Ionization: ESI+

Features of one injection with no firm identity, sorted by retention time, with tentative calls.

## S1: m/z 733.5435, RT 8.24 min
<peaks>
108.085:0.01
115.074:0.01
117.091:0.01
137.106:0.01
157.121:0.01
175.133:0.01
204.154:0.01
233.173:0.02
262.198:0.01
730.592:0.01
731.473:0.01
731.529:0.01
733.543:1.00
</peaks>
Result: Ion formula C38H78NaO11+; adduct and structure open. Another ion of the same compound would help confirm this.

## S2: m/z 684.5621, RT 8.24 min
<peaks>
85.103:0.05
87.043:0.03
89.060:0.12
117.090:0.06
133.083:0.06
155.178:0.03 (C11H23+)
177.114:0.07
191.090:0.02 (C8H15O5+)
221.137:0.03
341.340:0.05 (C22H45O2+)
385.370:0.03
415.255:0.03 (C18H39O10+)
579.489:0.02
667.533:0.21 (C36H75O10+ (NH3 lost))
668.543:0.11
669.537:0.02
682.538:0.03
684.562:1.00 (C36H78NO10+ precursor)
</peaks>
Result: Ion formula probably C36H78NO10+. Likely class: Organooxygen compounds. Estimated probability 0.85.

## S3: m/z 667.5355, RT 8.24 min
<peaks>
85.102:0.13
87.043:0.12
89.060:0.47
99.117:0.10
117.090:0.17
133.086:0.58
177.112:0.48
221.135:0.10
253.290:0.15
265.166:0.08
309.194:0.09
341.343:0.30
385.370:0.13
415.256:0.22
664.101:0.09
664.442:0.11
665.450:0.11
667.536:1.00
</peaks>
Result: Ion formula probably C36H75O10+. This scan alone may not settle the call.

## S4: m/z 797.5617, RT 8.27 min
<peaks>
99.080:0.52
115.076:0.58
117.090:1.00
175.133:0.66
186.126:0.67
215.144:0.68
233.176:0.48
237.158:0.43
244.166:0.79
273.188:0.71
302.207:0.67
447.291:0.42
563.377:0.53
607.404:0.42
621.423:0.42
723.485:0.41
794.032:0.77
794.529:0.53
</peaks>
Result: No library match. No formula scored well.

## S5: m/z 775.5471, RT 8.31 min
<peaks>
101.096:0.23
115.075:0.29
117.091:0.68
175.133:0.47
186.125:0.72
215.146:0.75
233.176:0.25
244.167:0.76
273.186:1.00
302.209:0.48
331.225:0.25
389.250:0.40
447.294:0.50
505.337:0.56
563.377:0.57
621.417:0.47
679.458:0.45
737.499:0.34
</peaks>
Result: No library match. No formula scored well. Fragments with one fitting formula: 117.091 C6H13O2+, 115.075 C6H11O2+, 101.096 C6H13O+.

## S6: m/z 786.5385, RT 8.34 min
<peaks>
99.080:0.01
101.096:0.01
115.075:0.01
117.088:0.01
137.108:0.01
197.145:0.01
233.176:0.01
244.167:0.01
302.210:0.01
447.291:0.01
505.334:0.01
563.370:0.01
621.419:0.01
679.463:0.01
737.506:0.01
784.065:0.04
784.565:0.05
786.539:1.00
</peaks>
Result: Ion formula probably C44H78NNaO7P+. Another ion of the same compound would help confirm this.

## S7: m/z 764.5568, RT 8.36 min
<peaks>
87.044:0.22 (C4H7O2+)
99.081:0.44 (C6H11O+)
101.097:0.22
108.085:0.58
115.075:0.38 (C6H11O2+)
117.091:0.79 (C6H13O2+)
137.107:0.43
157.124:0.29
166.127:0.39
175.133:1.00 (C9H19O3+)
195.147:0.29
204.152:0.58
233.176:0.81 (C15H23NO+•)
262.197:0.45
291.220:0.33 (C18H29NO2+•)
320.240:0.15
349.258:0.16
367.270:0.15 (C21H37NO4+•)
</peaks>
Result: Tentatively the lipid PC O-36:6 (C44H78NO7P, [M+H]+). This scan alone may not settle the call. Estimated probability 0.66.

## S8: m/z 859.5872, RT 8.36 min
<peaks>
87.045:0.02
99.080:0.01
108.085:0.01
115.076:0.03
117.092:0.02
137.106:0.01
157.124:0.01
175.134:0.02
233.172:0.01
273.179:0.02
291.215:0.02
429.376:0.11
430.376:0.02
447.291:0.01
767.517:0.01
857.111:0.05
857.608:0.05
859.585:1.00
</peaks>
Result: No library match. No formula scored well. Fragments with one fitting formula: 99.080 C6H11O+.

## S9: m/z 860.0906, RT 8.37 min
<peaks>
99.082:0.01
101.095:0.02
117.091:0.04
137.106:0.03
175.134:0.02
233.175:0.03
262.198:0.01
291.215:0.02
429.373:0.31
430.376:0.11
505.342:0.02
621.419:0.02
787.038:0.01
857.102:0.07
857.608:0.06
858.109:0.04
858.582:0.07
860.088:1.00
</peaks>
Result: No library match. No formula scored well. Fragments with one fitting formula: 137.106 C8H13N2+, 117.091 C6H13O2+.

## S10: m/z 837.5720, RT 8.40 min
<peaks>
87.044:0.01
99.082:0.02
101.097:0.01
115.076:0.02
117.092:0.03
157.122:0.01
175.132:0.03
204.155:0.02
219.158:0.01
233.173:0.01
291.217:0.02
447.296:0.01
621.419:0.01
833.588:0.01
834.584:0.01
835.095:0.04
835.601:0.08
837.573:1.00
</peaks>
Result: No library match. No formula scored well. Fragments with one fitting formula: 157.122 C9H17O2+, 115.076 C6H11O2+, 87.044 C4H7O2+.

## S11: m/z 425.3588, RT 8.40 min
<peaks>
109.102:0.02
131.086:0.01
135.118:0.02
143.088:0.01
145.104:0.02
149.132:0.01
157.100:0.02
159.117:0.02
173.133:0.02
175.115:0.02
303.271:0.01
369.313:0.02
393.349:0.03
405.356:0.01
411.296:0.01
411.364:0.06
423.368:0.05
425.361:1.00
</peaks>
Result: Ion formula probably C24H50NaO4+. Another ion of the same compound would help confirm this.

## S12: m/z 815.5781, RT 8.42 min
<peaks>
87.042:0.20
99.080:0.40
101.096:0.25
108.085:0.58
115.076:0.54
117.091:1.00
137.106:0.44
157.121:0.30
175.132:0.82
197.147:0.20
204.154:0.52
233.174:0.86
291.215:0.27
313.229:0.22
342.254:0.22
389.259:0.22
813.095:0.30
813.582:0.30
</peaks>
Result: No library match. No formula scored well. Fragments with one fitting formula: 117.091 C6H13O2+, 115.076 C6H11O2+, 99.080 C6H11O+.

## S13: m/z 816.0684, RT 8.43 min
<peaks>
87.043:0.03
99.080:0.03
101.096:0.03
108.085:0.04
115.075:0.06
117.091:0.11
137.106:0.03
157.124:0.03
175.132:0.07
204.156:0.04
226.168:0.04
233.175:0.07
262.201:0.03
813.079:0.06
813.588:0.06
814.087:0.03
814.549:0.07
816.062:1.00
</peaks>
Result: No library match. No formula scored well. Fragments with one fitting formula: 117.091 C6H13O2+, 87.043 C4H7O2+.

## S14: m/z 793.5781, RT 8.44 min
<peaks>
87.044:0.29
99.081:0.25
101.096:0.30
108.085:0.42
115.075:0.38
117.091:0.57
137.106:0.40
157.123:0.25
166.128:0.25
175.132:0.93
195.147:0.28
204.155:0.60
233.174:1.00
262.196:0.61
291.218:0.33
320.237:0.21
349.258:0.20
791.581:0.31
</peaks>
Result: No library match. No formula scored well. Fragments with one fitting formula: 157.123 C9H17O2+, 117.091 C6H13O2+, 115.075 C6H11O2+, 101.096 C6H13O+, 99.081 C6H11O+, 87.044 C4H7O2+.

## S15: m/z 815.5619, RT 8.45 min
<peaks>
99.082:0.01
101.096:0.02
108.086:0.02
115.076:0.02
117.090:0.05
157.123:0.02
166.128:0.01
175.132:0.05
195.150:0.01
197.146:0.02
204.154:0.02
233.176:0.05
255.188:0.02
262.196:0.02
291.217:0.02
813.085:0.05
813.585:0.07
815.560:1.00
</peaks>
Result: Ion formula probably C42H82NNaO10P+. What was isolated is the M+1 isotope of that ion.

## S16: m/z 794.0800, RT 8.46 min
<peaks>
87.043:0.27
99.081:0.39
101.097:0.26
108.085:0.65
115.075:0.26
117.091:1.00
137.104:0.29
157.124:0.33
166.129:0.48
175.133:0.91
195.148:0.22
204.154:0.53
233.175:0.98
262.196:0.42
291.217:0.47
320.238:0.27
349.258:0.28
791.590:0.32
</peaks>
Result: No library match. No formula scored well. Fragments with one fitting formula: 117.091 C6H13O2+, 115.075 C6H11O2+, 87.043 C4H7O2+.

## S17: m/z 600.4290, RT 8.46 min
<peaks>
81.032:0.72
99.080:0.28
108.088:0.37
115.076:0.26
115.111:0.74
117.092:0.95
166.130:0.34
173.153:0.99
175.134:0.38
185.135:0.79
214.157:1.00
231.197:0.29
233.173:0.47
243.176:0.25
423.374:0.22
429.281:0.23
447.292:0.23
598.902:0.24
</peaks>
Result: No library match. No formula scored well. Fragments with one fitting formula: 173.153 C10H21O2+, 115.111 C7H15O+, 115.076 C6H11O2+, 99.080 C6H11O+.

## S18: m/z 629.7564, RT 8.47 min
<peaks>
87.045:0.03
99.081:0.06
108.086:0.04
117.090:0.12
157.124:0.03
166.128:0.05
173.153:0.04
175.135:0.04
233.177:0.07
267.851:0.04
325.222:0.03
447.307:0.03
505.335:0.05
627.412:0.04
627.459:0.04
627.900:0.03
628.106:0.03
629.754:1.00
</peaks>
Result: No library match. No formula scored well. Fragments with one fitting formula: 173.153 C10H21O2+, 99.081 C6H11O+, 87.045 C4H7O2+.

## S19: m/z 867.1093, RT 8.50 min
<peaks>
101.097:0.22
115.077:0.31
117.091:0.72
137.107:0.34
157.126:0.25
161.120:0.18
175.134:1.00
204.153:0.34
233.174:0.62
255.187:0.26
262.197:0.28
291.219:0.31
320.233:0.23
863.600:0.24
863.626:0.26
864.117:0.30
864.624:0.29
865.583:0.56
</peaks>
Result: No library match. No formula scored well. Fragments with one fitting formula: 137.107 C8H13N2+, 117.091 C6H13O2+, 101.097 C6H13O+.

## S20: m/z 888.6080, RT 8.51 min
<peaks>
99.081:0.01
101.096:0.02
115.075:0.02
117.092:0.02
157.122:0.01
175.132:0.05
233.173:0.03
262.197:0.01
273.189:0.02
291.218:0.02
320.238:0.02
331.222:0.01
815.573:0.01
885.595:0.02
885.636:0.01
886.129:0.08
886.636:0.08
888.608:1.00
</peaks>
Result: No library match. No formula scored well. Fragments with one fitting formula: 157.122 C9H17O2+, 115.075 C6H11O2+, 101.096 C6H13O+, 99.081 C6H11O+.

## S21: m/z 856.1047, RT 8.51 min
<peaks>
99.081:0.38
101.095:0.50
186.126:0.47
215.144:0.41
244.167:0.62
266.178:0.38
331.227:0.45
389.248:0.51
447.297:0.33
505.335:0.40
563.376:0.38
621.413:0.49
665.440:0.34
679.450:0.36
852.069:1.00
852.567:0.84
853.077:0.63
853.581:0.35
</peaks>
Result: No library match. No formula scored well. Fragments with one fitting formula: 99.081 C6H11O+.

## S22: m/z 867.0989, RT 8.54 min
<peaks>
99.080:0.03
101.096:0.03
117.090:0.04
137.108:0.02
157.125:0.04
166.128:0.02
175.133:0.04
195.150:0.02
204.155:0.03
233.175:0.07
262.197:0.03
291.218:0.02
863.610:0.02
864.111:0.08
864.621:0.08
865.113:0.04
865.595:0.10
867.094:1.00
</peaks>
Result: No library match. No formula scored well. Fragments with one fitting formula: 101.096 C6H13O+.

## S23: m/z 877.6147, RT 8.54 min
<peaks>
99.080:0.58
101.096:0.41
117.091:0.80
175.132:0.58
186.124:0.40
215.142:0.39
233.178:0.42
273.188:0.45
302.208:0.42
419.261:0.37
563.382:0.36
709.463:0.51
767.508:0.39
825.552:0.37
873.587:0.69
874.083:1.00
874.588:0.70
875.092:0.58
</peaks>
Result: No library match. No formula scored well. Fragments with one fitting formula: 117.091 C6H13O2+, 101.096 C6H13O+.

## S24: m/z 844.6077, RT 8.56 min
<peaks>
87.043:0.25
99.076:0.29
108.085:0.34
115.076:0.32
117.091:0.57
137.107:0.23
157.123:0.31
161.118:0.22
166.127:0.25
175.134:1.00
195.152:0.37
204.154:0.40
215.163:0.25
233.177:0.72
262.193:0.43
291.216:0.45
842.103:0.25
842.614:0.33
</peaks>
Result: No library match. No formula scored well. Fragments with one fitting formula: 157.123 C9H17O2+, 137.107 C8H13N2+, 117.091 C6H13O2+, 115.076 C6H11O2+.

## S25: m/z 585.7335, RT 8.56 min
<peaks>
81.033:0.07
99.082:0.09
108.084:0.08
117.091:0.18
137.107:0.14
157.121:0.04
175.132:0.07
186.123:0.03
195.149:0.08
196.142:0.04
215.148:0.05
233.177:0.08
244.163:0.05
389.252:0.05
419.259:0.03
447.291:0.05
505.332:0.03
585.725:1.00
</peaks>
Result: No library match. No formula scored well. Fragments with one fitting formula: 137.107 C8H13N2+, 117.091 C6H13O2+.
